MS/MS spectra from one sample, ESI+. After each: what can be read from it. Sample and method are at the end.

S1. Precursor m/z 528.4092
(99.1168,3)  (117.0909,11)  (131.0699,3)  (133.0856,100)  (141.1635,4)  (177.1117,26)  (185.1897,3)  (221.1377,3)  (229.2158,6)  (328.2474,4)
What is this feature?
[M+NH4]+ of C26H54O9; a weak lead is CCCCCCCCCCOCCOCCOCCOCCOCCOCCOCCOCCO or something close to it. Likely class: Organooxygen compounds. Observed at 863 s.
Peaks: 229.2158 C14H29O2+ | 177.1117 C8H17O4+ | 141.1635 C10H21+ | 133.0856 C6H13O3+ | 117.0909 C6H13O2+
Chance of each structure for C26H54O9 [M+NH4]+: 53% CCCCCCCCCCOCCOCCOCCOCCOCCOCCOCCOCCO | 4% CC(C)CCCCCCCOCCOCCOCCOCCOCCOCCOCCOCCO | 43% other

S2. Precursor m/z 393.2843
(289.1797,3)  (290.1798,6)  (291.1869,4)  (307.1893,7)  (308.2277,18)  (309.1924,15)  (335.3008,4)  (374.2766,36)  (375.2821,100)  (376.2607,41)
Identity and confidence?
Tentative composition C21H37N4O3+. Much of the strong signal is not assigned to this ion. Observed at 865 s.

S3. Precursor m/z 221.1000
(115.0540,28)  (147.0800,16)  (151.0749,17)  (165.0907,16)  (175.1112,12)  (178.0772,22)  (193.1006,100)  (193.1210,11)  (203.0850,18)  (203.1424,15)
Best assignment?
Fragments with one fitting formula: 115.0540 C9H7+. Observed at 884 s.

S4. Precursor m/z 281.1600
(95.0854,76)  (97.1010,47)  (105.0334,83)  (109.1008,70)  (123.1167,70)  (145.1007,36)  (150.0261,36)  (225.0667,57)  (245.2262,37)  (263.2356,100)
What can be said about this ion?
Fragments with one fitting formula: 145.1007 C11H13+, 97.1010 C7H13+. Observed at 887 s.

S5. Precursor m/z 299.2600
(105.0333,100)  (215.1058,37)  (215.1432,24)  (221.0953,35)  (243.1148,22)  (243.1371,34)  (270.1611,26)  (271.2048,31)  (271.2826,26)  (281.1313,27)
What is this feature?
No annotation. Observed at 892 s.

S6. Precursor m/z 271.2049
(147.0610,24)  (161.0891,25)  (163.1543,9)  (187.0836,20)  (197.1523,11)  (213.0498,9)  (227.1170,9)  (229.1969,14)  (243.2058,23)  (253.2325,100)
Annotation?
Unassigned. Observed at 893 s.

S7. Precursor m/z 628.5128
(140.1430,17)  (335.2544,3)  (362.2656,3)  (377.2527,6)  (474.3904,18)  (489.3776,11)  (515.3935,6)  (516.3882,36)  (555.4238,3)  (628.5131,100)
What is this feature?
Candidate ion formulas, none certain: C36H70NO7+, score 0.77. Under C36H70NO7+: main product ions: 555.4238 C32H59O7+, 516.3882 C28H54NO7+, 515.3935 C29H55O7+, 489.3776 C27H53O7+, 377.2527 C19H37O7+. Observed at 893 s.

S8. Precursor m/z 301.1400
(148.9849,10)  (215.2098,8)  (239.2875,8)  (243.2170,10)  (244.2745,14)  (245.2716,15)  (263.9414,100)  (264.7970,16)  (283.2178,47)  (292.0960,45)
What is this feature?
Tentative composition C16H22NaO4+. Another ion of the same compound would help confirm this. Much of the strong signal is not assigned to this ion. Observed at 901 s.

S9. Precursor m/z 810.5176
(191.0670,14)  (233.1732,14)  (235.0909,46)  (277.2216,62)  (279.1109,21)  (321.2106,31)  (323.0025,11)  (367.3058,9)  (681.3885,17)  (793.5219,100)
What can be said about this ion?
Composition C40H76NO15+; not identified further. This scan alone may not settle the call. Observed at 901 s.

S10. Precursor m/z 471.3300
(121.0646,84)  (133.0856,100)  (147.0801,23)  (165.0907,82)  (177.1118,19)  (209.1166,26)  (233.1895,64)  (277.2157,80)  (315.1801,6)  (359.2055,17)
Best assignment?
Tentatively CC(C)(C)CC(C)(C)c1ccc(OCCOCCOCCOCCOCCOCCO)cc1 (C26H46O7, [M+H]+). Likely class: Benzene and substituted derivatives. Observed at 904 s.
Peaks: 359.2055 C18H31O7+ (C8H16 lost) | 315.1801 C16H27O6+ (C10H20O lost) | 277.2157 C18H29O2+ (C8H18O5 lost) | 233.1895 C16H25O+ | 209.1166 C12H17O3+ | 165.0907 C10H13O2+ | 147.0801 C10H11O+ | 121.0646 C8H9O+
Chance of each structure for C26H46O7 [M+H]+: 67% CC(C)(C)CC(C)(C)c1ccc(OCCOCCOCCOCCOCCOCCO)cc1 | 33% other

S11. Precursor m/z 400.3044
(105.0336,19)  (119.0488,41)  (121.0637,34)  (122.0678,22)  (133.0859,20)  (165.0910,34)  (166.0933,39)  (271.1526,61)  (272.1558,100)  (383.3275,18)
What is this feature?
Likely formula C22H38O5 ([M+NH4]+, ion C22H42NO5+). Much of the strong signal is not assigned to this ion. Observed at 932 s.

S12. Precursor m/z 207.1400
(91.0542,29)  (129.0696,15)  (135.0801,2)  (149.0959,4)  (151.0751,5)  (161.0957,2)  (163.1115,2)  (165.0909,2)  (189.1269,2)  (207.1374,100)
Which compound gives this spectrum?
Likely formula C13H18O2 ([M+H]+, ion C13H19O2+). Observed at 933 s.
Peaks: 207.1374 C13H19O2+ (precursor) | 189.1269 C13H17O+ (H2O lost) | 165.0909 C10H13O2+ (C3H6 lost) | 163.1115 C11H15O+ (C2H4O lost) | 161.0957 C11H13O+ (C2H6O lost) | 151.0751 C9H11O2+ (C4H8 lost) | 149.0959 C10H13O+ (C3H6O lost) | 135.0801 C9H11O+ (C4H8O lost) | 129.0696 C10H9+ (C3H10O2 lost) | 91.0542 C7H7+ (C6H12O2 lost)

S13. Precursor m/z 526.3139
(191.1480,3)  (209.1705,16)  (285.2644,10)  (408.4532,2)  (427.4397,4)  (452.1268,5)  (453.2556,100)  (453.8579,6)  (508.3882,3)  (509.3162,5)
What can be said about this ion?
Composition C31H44NO6+; not identified further. This scan alone may not settle the call. Much of the strong signal is not assigned to this ion. Observed at 934 s.

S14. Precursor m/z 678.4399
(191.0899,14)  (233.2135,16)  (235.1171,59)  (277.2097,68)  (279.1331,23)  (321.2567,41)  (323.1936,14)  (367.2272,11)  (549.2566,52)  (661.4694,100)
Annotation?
Composition C34H64NO12+; not identified further. This scan alone may not settle the call. Much of the strong signal is not assigned to this ion. Observed at 947 s.

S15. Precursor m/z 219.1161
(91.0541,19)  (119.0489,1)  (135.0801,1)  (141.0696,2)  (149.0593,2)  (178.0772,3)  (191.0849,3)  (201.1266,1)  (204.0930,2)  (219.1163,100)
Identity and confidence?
Tentative composition C17H15+. Observed at 947 s.
Peaks: 219.1163 C17H15+ (precursor) | 204.0930 C16H12+• | 191.0849 C15H11+ (C2H4 lost) | 178.0772 C14H10+• | 141.0696 C11H9+ (C6H6 lost) | 91.0541 C7H7+ (C10H8 lost)
Chance of each structure for C17H16O [M+H-H2O]+: 16% OCC12CCC(c3ccccc31)c1ccccc12 | 4% 2-benzhydrylidenecyclobutan-1-ol, OC1CCC1=C(c1ccccc1)c1ccccc1 | 3% OCC1CC2c3ccccc3C1c1ccccc12 | 77% other

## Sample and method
Organism or sample type: Homo sapiens
Mass spectrometer: LTQ Orbitrap Velos
Preparation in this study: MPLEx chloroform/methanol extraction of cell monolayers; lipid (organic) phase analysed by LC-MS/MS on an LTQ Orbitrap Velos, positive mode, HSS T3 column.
Time: 48 h
Method: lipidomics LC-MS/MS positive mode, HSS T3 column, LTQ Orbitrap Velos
Material: primary human airway epithelial cells
Treatment: mock infection
Study: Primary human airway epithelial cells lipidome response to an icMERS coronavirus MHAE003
